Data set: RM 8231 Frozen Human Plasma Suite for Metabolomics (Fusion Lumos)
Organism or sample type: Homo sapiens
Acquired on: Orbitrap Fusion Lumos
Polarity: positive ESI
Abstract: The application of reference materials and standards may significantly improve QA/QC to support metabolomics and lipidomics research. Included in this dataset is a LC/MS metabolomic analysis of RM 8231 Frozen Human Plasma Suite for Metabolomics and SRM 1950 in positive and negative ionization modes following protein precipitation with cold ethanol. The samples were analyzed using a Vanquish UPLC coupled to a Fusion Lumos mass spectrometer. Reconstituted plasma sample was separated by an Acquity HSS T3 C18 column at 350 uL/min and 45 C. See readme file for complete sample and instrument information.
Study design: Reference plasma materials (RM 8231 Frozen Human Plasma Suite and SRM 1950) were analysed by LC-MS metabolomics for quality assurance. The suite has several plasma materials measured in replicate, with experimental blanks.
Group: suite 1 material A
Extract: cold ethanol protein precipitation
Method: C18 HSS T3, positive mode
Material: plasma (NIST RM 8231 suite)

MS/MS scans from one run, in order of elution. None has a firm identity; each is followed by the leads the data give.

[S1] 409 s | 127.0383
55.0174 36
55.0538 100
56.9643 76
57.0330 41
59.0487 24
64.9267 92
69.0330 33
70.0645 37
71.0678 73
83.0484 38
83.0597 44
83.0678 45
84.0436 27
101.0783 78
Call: Neutral losses: CO2 to 83.0484. Fragments with one fitting formula: 83.0484 C5H7O+, 69.0330 C4H5O+, 57.0330 C3H5O+, 55.0538 C4H7+, 55.0174 C3H3O+.

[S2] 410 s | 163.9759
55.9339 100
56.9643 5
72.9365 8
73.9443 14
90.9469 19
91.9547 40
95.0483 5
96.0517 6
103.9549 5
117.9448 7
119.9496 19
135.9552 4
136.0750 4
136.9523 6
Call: Likely inorganic or metal-containing ion.

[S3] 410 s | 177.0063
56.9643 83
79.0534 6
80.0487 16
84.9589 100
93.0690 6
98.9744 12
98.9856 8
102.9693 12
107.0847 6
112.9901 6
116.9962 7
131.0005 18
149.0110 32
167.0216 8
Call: Likely calcium adduct ion: CaC4H9O5+.

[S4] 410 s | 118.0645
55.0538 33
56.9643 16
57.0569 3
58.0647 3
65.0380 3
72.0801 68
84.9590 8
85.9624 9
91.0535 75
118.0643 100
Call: Best ion formula, uncertain: C8H8N+.

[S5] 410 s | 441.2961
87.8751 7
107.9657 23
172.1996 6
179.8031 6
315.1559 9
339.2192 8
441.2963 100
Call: Best ion formula, uncertain: C26H42NaO4+.

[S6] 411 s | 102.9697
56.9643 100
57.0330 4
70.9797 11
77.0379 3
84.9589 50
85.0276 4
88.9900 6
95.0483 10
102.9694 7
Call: Likely calcium adduct ion: CaCH3O3+.

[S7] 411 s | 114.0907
55.0174 23 C3H3O+ (loss of C3H9N)
55.0538 17 C4H7+ (loss of C2H5NO)
58.0283 53 C2H4NO+ (loss of C4H8)
59.0316 27
59.0487 39 C3H7O+ (loss of C3H5N)
64.9268 9
65.0380 23 C5H5+ (loss of CH7NO)
69.0329 26 C4H5O+ (loss of C2H7N)
69.0693 18 C5H9+ (loss of CH3NO)
70.0645 58 C4H8N+ (loss of C2H4O)
71.0678 100
87.0069 10
87.0433 25
89.0378 47
Call: C6H12NO+; most likely C6H11NO as [M+H]+. No structure assigned.

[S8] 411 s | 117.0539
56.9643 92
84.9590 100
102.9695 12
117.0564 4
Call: Best ion formula, uncertain: C5H9O3+. This spectrum alone may not be enough to confirm it. Much of the strong signal is not assigned to this ion.
